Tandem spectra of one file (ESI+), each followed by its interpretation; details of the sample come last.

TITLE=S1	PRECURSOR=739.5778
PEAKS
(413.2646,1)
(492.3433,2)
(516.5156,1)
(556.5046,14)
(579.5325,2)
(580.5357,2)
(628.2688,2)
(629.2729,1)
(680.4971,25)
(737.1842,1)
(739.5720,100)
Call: Likely the lipid SM 35:1;O2 (C40H81N2O6P, [M+Na]+). Elutes at 7.5 min.
Annotated peaks: 739.5720: C40H81N2NaO6P+ precursor; 680.4971: C37H72NNaO6P+ (C3H9N lost)

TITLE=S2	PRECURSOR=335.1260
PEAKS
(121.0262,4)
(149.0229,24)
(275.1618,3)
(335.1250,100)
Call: Likely Benzyl butyl phthalate, CCCCOC(=O)c1ccccc1C(=O)OCc1ccccc1 or a close isomer (C19H20O4, [M+Na]+). Class: Benzene and substituted derivatives. This ion alone may not settle the call. Elutes at 7.6 min.
Annotated peaks: 335.1250: C19H20NaO4+ precursor; 149.0229: C8H5O3+; 121.0262: C5H6NaO2+

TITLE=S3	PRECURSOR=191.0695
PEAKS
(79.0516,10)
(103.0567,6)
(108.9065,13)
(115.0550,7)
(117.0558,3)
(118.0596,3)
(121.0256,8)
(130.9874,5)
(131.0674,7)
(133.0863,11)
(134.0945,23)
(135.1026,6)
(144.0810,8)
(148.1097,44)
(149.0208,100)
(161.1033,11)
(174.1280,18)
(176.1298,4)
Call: Small ions: 115.0550 C9H7+. Elutes at 7.9 min.

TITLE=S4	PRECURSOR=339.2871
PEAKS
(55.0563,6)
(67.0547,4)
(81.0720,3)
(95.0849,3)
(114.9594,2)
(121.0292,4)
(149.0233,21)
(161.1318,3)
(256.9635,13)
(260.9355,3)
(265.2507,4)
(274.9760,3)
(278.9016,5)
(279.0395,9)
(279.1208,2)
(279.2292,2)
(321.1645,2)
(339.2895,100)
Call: Tentative composition C21H39O3+. This scan alone may not settle the call. Elutes at 8.1 min.

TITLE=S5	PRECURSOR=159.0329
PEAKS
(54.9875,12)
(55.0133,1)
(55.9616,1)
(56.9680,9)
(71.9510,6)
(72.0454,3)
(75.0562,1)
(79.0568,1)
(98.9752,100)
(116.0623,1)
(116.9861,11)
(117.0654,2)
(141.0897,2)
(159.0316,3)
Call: Likely inorganic or metal-containing ion. Elutes at 8.2 min.

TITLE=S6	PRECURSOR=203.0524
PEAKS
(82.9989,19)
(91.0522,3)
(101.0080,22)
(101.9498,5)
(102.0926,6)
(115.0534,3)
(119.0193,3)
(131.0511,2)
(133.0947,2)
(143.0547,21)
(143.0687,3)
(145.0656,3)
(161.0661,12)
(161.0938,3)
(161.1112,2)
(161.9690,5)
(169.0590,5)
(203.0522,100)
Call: Tentative composition C6H12NaO6+. This spectrum alone may not be enough to confirm it. Elutes at 8.2 min.

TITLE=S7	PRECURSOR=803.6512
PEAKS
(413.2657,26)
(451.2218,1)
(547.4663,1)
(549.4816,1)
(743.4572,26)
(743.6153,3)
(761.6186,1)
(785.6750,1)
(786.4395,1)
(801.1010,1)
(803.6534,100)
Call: Composition C48H92KO6+; not identified further. This ion alone may not settle the call. Elutes at 10.2 min.

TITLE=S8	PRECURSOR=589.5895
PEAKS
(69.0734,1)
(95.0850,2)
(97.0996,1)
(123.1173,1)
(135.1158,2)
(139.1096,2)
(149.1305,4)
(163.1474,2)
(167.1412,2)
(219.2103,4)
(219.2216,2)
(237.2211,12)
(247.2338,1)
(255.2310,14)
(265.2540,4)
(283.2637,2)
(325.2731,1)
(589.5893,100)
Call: Tentative formulas, best first: C40H77O2+ (62% of fragment height); C38H78NaO2+ (72% of fragment height). Assuming C40H77O2+: assigned ions: 283.2637 C18H35O2+, 255.2310 C16H31O2+, 237.2211 C16H29O+, 219.2103 C16H27+, 167.1412 C11H19O+, 163.1474 C12H19+, 135.1158 C10H15+, 123.1173 C9H15+, 97.0996 C7H13+, 95.0850 C7H11+. Elutes at 10.4 min.

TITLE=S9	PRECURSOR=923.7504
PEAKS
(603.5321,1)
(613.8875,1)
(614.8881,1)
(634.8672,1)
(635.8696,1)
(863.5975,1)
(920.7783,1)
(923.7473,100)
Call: Tentative composition C57H104KO6+. This ion alone may not settle the call. Elutes at 10.7 min.

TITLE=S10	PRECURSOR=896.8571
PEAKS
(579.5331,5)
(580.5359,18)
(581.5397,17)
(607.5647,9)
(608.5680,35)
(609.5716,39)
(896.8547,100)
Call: Tentative composition C56H112NO6+. What was isolated is the M+2 isotope of that ion. Elutes at 11.1 min.

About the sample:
Sample metadata: material: lipid standards; method: QTOF positive mode; run type: standard
Data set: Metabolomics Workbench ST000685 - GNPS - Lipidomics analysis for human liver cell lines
